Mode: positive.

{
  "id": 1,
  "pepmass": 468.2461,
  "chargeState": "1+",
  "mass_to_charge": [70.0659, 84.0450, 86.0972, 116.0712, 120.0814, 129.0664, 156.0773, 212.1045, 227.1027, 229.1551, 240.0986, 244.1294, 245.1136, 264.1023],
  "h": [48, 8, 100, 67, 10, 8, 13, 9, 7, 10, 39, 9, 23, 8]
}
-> Likely formula C21H33N5O7 ([M+H]+, ion C21H34N5O7+). A better scan would help confirm this. RT 7.6 min.
Ranked candidates for C21H33N5O7 [M+H]+: CC(C)CC(NC(=O)C1CCCN1C(=O)C(CCC(N)=O)NC(=O)C1CCC(=O)N1)C(=O)O: 0.15; CCC(C)C(NC(=O)C1CCCN1C(=O)C(CCC(N)=O)NC(=O)C1CCC(=O)N1)C(=O)O (in silico): 0.04; none of these: 0.81

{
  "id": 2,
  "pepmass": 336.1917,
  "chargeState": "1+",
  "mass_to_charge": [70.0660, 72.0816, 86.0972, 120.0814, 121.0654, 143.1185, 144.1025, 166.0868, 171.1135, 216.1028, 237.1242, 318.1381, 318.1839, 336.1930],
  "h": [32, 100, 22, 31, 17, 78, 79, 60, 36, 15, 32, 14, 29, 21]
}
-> Mass differences fit H2O to 318.1839. Tentatively Ala-Val-Phe, CC(N)C(=O)NC(C(=O)NC(Cc1ccccc1)C(=O)O)C(C)C or a related isomer (C17H25N3O4, [M+H]+). RT 7.6 min.

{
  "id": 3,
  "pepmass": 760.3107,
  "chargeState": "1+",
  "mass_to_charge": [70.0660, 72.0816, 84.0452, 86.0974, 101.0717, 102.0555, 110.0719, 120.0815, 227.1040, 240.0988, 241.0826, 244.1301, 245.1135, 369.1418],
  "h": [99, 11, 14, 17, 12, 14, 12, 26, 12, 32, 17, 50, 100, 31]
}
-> Fragments with one fitting formula: 120.0815 C8H10N+, 110.0719 C5H8N3+, 102.0555 C4H8NO2+, 101.0717 C4H9N2O+, 84.0452 C4H6NO+, 72.0816 C4H10N+, 70.0660 C4H8N+. RT 7.6 min.

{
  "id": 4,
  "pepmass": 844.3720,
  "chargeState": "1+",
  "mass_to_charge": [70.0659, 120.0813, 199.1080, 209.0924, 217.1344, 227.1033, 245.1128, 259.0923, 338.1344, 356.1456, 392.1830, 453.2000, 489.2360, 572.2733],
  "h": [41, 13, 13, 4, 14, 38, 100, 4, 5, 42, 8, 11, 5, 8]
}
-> Assigned ions: 227.1033 C10H15N2O4+, 217.1344 C13H17N2O+, 120.0813 C8H10N+, 70.0659 C4H8N+. Tentative composition C39H54N7O14+. RT 7.6 min.

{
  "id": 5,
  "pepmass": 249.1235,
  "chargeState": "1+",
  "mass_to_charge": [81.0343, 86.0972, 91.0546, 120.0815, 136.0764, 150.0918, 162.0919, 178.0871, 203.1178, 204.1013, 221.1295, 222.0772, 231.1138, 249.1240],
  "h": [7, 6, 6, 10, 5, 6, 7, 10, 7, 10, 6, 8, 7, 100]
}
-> Mass differences fit H2O to 231.1138, CO to 221.1295, C5H7NO3 to 120.0815. Tentative composition C13H17N2O3+. May be an in-source fragment. RT 7.6 min.

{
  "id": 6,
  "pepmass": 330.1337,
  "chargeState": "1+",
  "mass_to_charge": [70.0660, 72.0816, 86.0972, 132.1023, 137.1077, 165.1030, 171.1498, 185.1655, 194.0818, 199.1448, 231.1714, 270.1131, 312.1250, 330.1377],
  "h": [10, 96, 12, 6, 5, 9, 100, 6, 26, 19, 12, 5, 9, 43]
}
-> Fragments with one fitting formula: 171.1498 C9H19N2O+, 165.1030 C9H13N2O+, 137.1077 C8H13N2+, 132.1023 C6H14NO2+, 86.0972 C5H12N+, 72.0816 C4H10N+, 70.0660 C4H8N+. RT 7.6 min.

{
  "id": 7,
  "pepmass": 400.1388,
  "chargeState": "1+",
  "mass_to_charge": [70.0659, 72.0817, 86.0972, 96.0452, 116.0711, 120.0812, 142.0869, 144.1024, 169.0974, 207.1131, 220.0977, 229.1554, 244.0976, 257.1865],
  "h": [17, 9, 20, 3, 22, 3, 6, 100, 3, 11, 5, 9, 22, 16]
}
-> Fragments with one fitting formula: 144.1024 C7H14NO2+, 142.0869 C7H12NO2+, 116.0711 C5H10NO2+, 86.0972 C5H12N+, 72.0817 C4H10N+, 70.0659 C4H8N+. RT 7.6 min.

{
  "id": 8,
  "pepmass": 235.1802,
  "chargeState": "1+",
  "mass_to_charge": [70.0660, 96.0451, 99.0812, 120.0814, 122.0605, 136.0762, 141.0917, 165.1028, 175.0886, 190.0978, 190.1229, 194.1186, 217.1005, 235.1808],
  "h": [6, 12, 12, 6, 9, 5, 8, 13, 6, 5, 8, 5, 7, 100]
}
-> Mass differences fit C2H7N to 190.1229. Tentative composition C14H23N2O+. This spectrum alone may not be enough to confirm it. RT 7.6 min.

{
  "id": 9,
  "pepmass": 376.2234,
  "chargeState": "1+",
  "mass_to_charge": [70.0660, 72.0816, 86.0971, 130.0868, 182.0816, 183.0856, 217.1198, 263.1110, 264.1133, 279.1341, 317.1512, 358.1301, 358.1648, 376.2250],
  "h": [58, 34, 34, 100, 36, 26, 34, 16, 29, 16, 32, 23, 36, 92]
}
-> Mass differences fit C3H9N to 317.1512. Tentative composition C20H30N3O4+. This ion alone may not settle the call. RT 7.6 min.

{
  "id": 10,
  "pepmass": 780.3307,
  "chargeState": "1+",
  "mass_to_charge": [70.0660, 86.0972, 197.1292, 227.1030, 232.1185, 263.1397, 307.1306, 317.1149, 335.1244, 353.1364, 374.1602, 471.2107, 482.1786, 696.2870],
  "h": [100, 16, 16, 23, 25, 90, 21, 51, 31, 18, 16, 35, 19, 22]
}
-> Fragments with one fitting formula: 86.0972 C5H12N+, 70.0660 C4H8N+. RT 7.6 min.

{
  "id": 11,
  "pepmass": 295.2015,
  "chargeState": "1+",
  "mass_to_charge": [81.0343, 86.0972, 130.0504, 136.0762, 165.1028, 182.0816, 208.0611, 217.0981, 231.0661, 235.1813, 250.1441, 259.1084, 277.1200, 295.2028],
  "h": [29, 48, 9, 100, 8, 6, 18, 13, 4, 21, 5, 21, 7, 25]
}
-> Mass differences fit C2H4O2 to 235.1813. Fragments with one fitting formula: 165.1028 C9H13N2O+, 136.0762 C8H10NO+, 130.0504 C5H8NO3+, 86.0972 C5H12N+, 81.0343 C5H5O+. Formula candidates: C16H27N2O3+, score 0.62. Top candidate: [M+H]+ of C16H26N2O3. RT 7.6 min.

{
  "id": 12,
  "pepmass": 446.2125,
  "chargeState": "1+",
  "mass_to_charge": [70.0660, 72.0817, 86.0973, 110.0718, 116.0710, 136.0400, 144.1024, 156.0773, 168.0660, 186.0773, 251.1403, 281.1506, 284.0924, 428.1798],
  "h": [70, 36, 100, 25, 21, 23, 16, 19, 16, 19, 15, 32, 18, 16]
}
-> Fragments with one fitting formula: 168.0660 C8H10NO3+, 156.0773 C6H10N3O2+, 144.1024 C7H14NO2+, 116.0710 C5H10NO2+, 110.0718 C5H8N3+, 86.0973 C5H12N+, 70.0660 C4H8N+. RT 7.6 min.

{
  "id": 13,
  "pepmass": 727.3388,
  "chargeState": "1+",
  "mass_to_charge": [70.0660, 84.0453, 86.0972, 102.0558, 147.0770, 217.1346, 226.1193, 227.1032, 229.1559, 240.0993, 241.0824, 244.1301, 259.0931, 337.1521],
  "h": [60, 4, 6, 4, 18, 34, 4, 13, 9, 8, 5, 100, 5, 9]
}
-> Fragments with one fitting formula: 147.0770 C5H11N2O3+, 86.0972 C5H12N+, 70.0660 C4H8N+. Formula candidates: C33H51N4O14+, score 0.08. RT 7.6 min.

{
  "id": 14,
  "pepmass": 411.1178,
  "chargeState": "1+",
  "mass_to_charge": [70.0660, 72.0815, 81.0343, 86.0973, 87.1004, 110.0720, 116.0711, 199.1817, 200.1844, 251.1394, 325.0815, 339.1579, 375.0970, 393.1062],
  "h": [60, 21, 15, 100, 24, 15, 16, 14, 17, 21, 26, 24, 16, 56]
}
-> Fragments with one fitting formula: 116.0711 C5H10NO2+, 110.0720 C5H8N3+, 86.0973 C5H12N+, 81.0343 C5H5O+, 72.0815 C4H10N+, 70.0660 C4H8N+. RT 7.6 min.

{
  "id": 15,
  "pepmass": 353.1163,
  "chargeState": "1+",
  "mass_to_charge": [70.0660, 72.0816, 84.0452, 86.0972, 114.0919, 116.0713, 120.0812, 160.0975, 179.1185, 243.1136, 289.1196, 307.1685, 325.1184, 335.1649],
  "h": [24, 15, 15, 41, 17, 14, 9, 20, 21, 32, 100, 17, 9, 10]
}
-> Fragments with one fitting formula: 160.0975 C7H14NO3+, 120.0812 C8H10N+, 116.0713 C5H10NO2+, 114.0919 C6H12NO+, 86.0972 C5H12N+, 84.0452 C4H6NO+, 72.0816 C4H10N+, 70.0660 C4H8N+. Formula candidates: C16H21N2O5S+, score 0.66. Top candidate: [M+H]+ of C16H20N2O5S. RT 7.6 min.

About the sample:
Source given for the study: cereal vinegar sediment (food)
Mass spectrometer: Q Exactive HF-X
Run details: method: positive mode, HSS T3, Q Exactive HF-X; material: cereal vinegar sediment; extract: 80% methanol
Data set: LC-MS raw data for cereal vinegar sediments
